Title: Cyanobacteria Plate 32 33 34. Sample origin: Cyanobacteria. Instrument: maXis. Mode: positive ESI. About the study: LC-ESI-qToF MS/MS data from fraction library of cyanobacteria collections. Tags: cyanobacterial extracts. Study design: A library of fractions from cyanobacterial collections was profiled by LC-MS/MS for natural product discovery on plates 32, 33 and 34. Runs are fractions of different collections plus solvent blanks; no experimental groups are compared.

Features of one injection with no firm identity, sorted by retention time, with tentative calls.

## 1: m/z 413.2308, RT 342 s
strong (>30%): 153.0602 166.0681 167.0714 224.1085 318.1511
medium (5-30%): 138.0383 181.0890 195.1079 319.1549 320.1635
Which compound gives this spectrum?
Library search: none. Formula: undetermined.

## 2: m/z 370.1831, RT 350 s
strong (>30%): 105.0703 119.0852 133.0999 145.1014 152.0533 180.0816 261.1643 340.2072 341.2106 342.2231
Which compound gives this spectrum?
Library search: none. Formula: undetermined. Low-mass fragments fit 145.1014 C11H13+, 119.0852 C9H11+, 105.0703 C8H9+.

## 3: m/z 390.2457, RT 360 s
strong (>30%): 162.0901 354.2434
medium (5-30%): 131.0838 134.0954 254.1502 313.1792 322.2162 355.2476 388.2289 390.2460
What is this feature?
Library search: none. Formula: undetermined.
